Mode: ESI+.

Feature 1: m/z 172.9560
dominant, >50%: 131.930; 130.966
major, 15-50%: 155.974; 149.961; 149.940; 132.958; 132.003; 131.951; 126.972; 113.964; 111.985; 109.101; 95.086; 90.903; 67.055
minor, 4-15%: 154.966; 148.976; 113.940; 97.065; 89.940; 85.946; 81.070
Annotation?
Likely inorganic or metal-containing ion. RT 10 s.

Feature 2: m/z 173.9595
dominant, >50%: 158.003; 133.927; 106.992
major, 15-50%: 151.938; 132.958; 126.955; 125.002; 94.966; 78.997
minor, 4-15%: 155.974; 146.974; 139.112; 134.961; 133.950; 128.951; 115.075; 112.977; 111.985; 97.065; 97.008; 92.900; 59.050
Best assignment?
Not annotated. RT 16 s.

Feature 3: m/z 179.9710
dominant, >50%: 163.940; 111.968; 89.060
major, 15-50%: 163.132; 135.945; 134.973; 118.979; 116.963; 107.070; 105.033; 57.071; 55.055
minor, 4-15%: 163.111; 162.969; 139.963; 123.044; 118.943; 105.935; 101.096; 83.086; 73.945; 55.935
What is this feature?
No confident match or formula. RT 17 s.

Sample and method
The study covers: Bacteria, Fungi
Instrument: Q Exactive Plus
Setting: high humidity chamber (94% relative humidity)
Material: building material coupon swab
Dataset: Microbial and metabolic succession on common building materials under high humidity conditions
